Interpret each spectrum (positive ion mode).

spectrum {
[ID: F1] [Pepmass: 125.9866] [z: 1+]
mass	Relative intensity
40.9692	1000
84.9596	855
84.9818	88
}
Likely inorganic or metal-containing ion. RT = 290 s

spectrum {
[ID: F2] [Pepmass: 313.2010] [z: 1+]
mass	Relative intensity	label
69.0322	1000
81.0693	638	C6H9+
55.0535	554	C4H7+
125.0224	542	C6H5O3+
95.0851	515	C7H11+
67.0534	431	C5H7+
43.0524	240
153.0537	219	C8H9O3+
137.0955	194	C9H13O+
83.0122	189	C4H3O2+
93.0705	187	C7H9+
107.0476	180
91.0542	163	C7H7+
133.1020	158	C10H13+
111.0435	152	C6H7O2+
71.0857	145	C5H11+
83.0494	109	C5H7O+
79.0514	99
68.9971	98	C3HO2+
141.0526	87
43.0184	66	C2H3O+
109.0654	56	C7H9O+
}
C17H29O5+; most likely C17H28O5 as [M+H]+. No structure assigned. RT = 334 s

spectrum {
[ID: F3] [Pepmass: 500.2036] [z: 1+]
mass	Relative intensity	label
500.2032	1000	C28H31NNaO6+ precursor
456.2120	237	C27H31NNaO4+ loss of CO2
256.0939	156	C13H15NNaO3+
298.1091	28
455.2852	11
350.1291	10
480.4693	8
456.3257	8
404.7922	8
}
Best ion formula, uncertain: C28H31NNaO6+. This ion alone may not settle the call. RT = 357 s

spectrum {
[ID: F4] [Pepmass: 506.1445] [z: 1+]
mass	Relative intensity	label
150.0902	1000	C9H12NO+
356.1125	650	C19H18NO6+
148.0748	208	C9H10NO+
431.1152	197
403.1194	181	C24H19O6+
301.0707	165	C16H13O6+
339.0487	141	C18H11O7+
232.0977	135	C13H14NO3+
287.0538	110	C15H11O6+
357.0564	84
343.0827	78
388.1521	76	C24H22NO4+
341.0728	71
247.0521	70
488.1277	63
242.0775	59
356.1361	52
234.1133	45	C13H16NO3+
275.2324	44
257.0456	34
}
Best ion formula, uncertain: C27H24NO9+. RT = 283 s

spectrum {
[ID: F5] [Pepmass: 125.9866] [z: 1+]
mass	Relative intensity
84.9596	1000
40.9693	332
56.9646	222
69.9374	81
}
Likely inorganic or metal-containing ion. RT = 400 s

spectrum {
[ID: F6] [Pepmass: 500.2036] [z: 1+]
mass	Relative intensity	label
256.0943	1000	C13H15NNaO3+
197.0949	378	C14H13O+
90.9752	181
77.0363	110
403.2430	110
239.0951	41
}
Best ion formula, uncertain: C28H31NNaO6+. This ion alone may not settle the call. RT = 357 s

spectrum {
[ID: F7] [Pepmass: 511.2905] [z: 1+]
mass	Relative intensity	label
120.0793	1000
313.1535	896	C18H21N2O3+
199.1438	465	C10H19N2O2+
171.1486	399	C9H19N2O+
72.0800	262	C4H10N+
247.1438	161	C14H19N2O2+
166.0848	120	C7H10N4O+•
346.2076	104
219.1470	69
267.1500	67	C17H19N2O+
511.2894	56	C28H39N4O5+ precursor
314.1565	39
87.0989	34
301.1907	32
}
C28H39N4O5+; most likely C28H38N4O5 as [M+H]+. No structure assigned. RT = 312 s.
Candidates for C28H38N4O5 [M+H]+, with the chance of each: CC(C)C(N)C(=O)NC(C(=O)NC(Cc1ccccc1)C(=O)NC(Cc1ccccc1)C(=O)O)C(C)C (in silico) 0.20 | Bilaid A, CC(C)C(NC(=O)C(N)Cc1ccccc1)C(=O)NC(C(=O)NC(Cc1ccccc1)C(=O)O)C(C)C 0.03 | other 0.77

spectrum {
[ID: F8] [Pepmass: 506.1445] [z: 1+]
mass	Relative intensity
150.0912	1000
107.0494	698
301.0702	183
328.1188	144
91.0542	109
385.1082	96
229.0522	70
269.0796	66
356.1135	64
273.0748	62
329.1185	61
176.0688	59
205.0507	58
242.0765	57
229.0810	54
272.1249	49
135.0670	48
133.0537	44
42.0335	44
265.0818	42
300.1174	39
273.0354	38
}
Low-mass fragments fit 107.0494 C7H7O+, 91.0542 C7H7+. No formula scored well. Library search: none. RT = 280 s

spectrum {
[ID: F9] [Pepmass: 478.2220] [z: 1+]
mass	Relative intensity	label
128.0704	1000	C6H10NO2+
199.1112	805	C14H15O+
171.1165	690	C13H15+
184.0866	677
107.0492	635	C7H7O+
156.0930	512	C12H12+•
93.0694	400	C7H9+
217.1219	371	C14H17O2+
143.0840	351
159.0799	276	C11H11O+
185.0962	253	C13H13O+
209.0938	237
141.0689	230	C11H9+
147.0797	229	C10H11O+
91.0541	228	C7H7+
166.0802	221
212.0830	220	C14H12O2+•
173.0169	212
105.0705	211	C8H9+
117.0684	211
144.0939	204	C11H12+•
227.1026	197
}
Best ion formula, uncertain: C28H32NO6+. This scan alone may not settle the call. RT = 360 s

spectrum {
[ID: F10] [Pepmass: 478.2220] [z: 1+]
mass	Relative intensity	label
245.1173	1000	C15H17O3+
227.1070	479	C15H15O2+
234.1109	454	C13H16NO3+
199.1109	316	C14H15O+
478.2216	222	C28H32NO6+ precursor
460.2129	213	C28H30NO5+ loss of H2O
201.1289	180
210.1038	175	C15H14O+•
159.1162	123	C12H15+
442.2004	117	C28H28NO4+ loss of 2 H2O
216.0989	112
137.0587	67	C8H9O2+
338.1360	62	C20H20NO4+
176.1140	60
217.1259	60
340.1576	51
186.0993	47
171.1139	47
93.0671	44
147.0800	43	C10H11O+
}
C28H32NO6+; most likely C28H31NO6 as [M+H]+. No structure assigned. RT = 357 s

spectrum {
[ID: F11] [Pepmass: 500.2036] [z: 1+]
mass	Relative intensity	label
256.0939	1000	C13H15NNaO3+
456.2136	446	C27H31NNaO4+ loss of CO2
500.2039	391	C28H31NNaO6+ precursor
223.1097	74	C14H16NaO+
230.0762	68
424.4749	61
359.0768	39
149.0398	39
}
Best ion formula, uncertain: C28H31NNaO6+. This ion alone may not settle the call. RT = 369 s

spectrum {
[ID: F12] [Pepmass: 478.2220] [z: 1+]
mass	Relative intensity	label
199.1105	1000	C14H15O+
107.0485	707	C7H7O+
184.0868	670	C13H12O+•
171.1163	607	C13H15+
91.0543	526	C7H7+
157.0995	485
227.1070	474	C15H15O2+
143.0836	452
156.0926	440	C12H12+•
77.0373	396
153.0665	369
93.0690	351	C7H9+
186.1037	342	C13H14O+•
185.0962	306	C13H13O+
183.1174	298	C14H15+
234.1095	271
155.0863	266	C12H11+
159.0824	247
105.0708	239	C8H9+
191.0786	209
119.0472	207
95.0495	199	C6H7O+
}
Best ion formula, uncertain: C28H32NO6+. This scan alone may not settle the call. RT = 370 s

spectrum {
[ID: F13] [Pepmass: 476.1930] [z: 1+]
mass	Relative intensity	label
185.1065	1000	C12H13N2+
213.1016	323	C13H13N2O+
228.0773	102	C12H10N3O2+
168.0801	98	C12H10N+
}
Best ion formula, uncertain: C25H26N5O5+. RT = 287 s

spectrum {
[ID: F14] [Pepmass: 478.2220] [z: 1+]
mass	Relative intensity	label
199.1107	1000	C14H15O+
227.1056	781	C15H15O2+
234.1117	493	C13H16NO3+
245.1147	334
171.1168	227	C13H15+
128.0703	197	C6H10NO2+
137.0586	190	C8H9O2+
173.0952	151	C12H13O+
201.1253	131
43.0168	121	C2H3O+
93.0702	104	C7H9+
143.0835	104
181.1023	99
109.0656	92	C7H9O+
212.0824	92
217.1206	86	C14H17O2+
185.0953	81	C13H13O+
159.1158	80	C12H15+
168.0934	78
235.1150	74
460.2034	68
228.1085	66
}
Best ion formula, uncertain: C28H32NO6+. RT = 370 s

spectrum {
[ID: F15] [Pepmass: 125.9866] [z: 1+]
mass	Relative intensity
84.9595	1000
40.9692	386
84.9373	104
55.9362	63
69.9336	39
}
Likely inorganic or metal-containing ion. RT = 286 s

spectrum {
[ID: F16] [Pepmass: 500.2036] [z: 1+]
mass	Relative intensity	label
256.0941	1000	C13H15NNaO3+
456.2141	497	C27H31NNaO4+ loss of CO2
500.2050	484	C28H31NNaO6+ precursor
}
Best ion formula, uncertain: C28H31NNaO6+. This ion alone may not settle the call. RT = 371 s

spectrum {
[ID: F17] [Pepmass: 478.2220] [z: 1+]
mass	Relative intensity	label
245.1156	1000	C15H17O3+
227.1047	753	C15H15O2+
234.1112	320	C13H16NO3+
460.2112	284	C28H30NO5+ loss of H2O
478.2224	273	C28H32NO6+ precursor
199.1108	262	C14H15O+
201.1252	112
210.1008	107
442.2000	92	C28H28NO4+ loss of 2 H2O
159.1159	91	C12H15+
416.2202	58	C27H30NO3+ loss of CH2O3
217.1258	54
216.0983	51
93.0687	46	C7H9+
378.1690	45	C23H24NO4+
370.2181	38
147.0797	36
}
C28H32NO6+; most likely C28H31NO6 as [M+H]+. No structure assigned. RT = 370 s

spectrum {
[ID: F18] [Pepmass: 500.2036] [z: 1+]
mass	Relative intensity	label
500.2033	1000	C28H31NNaO6+ precursor
456.2129	217	C27H31NNaO4+ loss of CO2
256.0940	127	C13H15NNaO3+
394.3326	42
337.1246	33
456.9461	15
255.0868	13	C12H15O6+
457.2192	11
}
Best ion formula, uncertain: C28H31NNaO6+. This ion alone may not settle the call. RT = 371 s

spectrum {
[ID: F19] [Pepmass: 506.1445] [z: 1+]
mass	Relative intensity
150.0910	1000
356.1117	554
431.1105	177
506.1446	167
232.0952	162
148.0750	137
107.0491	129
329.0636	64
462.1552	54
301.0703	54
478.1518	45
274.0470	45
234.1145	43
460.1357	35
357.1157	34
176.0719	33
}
Formula candidates: C27H24NO9+ 0.81. Top candidate: [M+H]+ of C27H23NO9. Assuming C27H24NO9+: peaks explained: 478.1518 C26H24NO8+, 462.1552 C26H24NO7+, 431.1105 C25H19O7+, 356.1117 C19H18NO6+, 329.0636 C17H13O7+, 301.0703 C16H13O6+, 232.0952 C13H14NO3+, 150.0910 C9H12NO+, 148.0750 C9H10NO+, 107.0491 C7H7O+. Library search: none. RT = 280 s

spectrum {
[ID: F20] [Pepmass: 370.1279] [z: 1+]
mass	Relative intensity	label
107.0490	1000	C7H7O+
148.0757	458	C9H10NO+
147.0454	281
150.0901	243	C9H12NO+
149.0827	137	C9H11NO+•
133.0508	121
137.0587	87	C8H9O2+
165.0521	86
77.0373	84
193.0523	62
145.0664	59
232.0912	52
67.0534	51	C5H7+
103.0543	46	C8H7+
131.0485	46	C9H7O+
121.0629	43
120.0793	43
118.0389	42
93.0333	37
212.0680	36
193.1041	35
171.1139	34
}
C20H20NO6+; most likely C20H19NO6 as [M+H]+. No structure assigned. RT = 280 s

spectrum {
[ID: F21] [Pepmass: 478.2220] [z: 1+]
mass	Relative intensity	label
245.1175	1000	C15H17O3+
227.1071	628	C15H15O2+
234.1106	467	C13H16NO3+
199.1106	315	C14H15O+
460.2079	218
210.1016	165
478.2273	155	C28H32NO6+ precursor
434.2292	97	C27H32NO4+ loss of CO2
109.0648	93	C7H9O+
171.1163	80	C13H15+
376.1872	79
442.1957	76
183.1144	75
137.0585	67	C8H9O2+
420.1286	63
125.0586	48	C7H9O2+
93.0674	45
200.1164	42
159.1158	35
216.0988	35
}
C28H32NO6+; most likely C28H31NO6 as [M+H]+. No structure assigned. RT = 359 s

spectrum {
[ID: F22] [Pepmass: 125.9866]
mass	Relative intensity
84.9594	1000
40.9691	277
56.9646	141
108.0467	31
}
Likely inorganic or metal-containing ion. RT = 288 s

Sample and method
Source: Penicillium atrosanguineum
Mass spectrometer: 6545 Q-TOF LC/MS
Preparation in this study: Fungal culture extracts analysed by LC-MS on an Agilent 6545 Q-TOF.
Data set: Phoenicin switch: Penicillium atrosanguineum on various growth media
